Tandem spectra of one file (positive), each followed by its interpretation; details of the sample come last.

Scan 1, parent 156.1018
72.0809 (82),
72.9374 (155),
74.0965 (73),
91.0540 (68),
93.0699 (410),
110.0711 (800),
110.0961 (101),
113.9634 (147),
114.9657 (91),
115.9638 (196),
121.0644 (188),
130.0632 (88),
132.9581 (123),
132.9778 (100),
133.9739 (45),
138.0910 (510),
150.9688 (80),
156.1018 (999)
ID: Precursor loses H2O to 138.0910, H2O + NH3 to 121.0644, CH2O2 to 110.0961. By mass alone: 138.0910 C8H12NO+, 110.0961 C7H12N+, 110.0711 C5H8N3+, 93.0699 C7H9+, 74.0965 C4H12N+, 72.0809 C4H10N+. Possible markers: 110.0711 (histidine immonium). It comes off at 26 s.

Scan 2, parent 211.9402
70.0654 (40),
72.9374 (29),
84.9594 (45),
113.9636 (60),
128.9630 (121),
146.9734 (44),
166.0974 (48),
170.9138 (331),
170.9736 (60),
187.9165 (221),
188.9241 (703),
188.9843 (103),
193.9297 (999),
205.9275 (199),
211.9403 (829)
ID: Reads as inorganic or metal-containing ion. It comes off at 26 s.

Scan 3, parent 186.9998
56.9653 (115),
70.0618 (58),
72.9373 (100),
83.0857 (160),
88.0216 (624),
90.9476 (105),
97.0646 (73),
98.9842 (999) "H4O4P+",
102.0545 (89),
140.9944 (579) "C2H6O5P+",
146.9960 (130)
ID: [M+H]+ of C3H7O7P; a weak lead is 3-phosphoglyceric acid, O=C(O)C(O)COP(=O)(O)O or something close to it. A better scan would help confirm this. It comes off at 28 s.
Possible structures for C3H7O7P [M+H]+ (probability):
0.30 3-phosphoglyceric acid, O=C(O)C(O)COP(=O)(O)O
0.18 2-phosphoglyceric acid, O=C(O)C(CO)OP(=O)(O)O
0.52 not listed

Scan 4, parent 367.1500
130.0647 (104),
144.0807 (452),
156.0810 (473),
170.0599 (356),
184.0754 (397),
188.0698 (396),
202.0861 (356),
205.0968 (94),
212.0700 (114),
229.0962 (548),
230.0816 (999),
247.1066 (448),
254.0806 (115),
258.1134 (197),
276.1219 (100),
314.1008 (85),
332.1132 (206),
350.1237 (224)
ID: Formula candidates: C17H23N2O7+, score 0.30. Precursor loses NH3 to 350.1237, H2O + NH3 to 332.1132. By mass alone: 156.0810 C11H10N+, 144.0807 C10H10N+, 130.0647 C9H8N+. It comes off at 28 s.

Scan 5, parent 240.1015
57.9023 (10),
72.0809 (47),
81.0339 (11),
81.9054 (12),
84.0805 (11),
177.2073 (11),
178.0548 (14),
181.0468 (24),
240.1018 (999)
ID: By mass alone: 84.0805 C5H10N+, 81.0339 C5H5O+, 72.0809 C4H10N+. Possible markers: 84.0805 (lysine or pipecolate immonium). It comes off at 29 s.

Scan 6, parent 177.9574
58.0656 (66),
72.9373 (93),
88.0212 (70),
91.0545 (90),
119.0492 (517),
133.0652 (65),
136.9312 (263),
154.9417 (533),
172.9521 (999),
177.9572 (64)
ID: Reads as inorganic or metal-containing ion. A better scan would help confirm this. It comes off at 29 s.

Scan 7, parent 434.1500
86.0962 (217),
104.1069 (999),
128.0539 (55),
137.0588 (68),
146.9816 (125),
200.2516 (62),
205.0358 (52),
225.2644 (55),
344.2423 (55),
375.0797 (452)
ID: By mass alone: 104.1069 C5H14NO+, 86.0962 C5H12N+. Possible markers: 104.1069 (choline), 86.0962 (leucine or isoleucine immonium). It comes off at 29 s.

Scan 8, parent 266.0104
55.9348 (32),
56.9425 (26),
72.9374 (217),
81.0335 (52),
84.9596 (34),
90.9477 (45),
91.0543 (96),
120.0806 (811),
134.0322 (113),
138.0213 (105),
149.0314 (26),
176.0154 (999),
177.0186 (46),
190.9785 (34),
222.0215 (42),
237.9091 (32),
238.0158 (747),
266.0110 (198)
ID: Reads as iron adduct ion (FeC10H12NO4+). A better scan would help confirm this. It comes off at 30 s.

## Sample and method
Source: Mus musculus
MS platform: Q Exactive
Preparation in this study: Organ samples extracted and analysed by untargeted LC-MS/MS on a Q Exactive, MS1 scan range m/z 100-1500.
Sex: female
Title: ABX 3D Mouse Plates 22-28
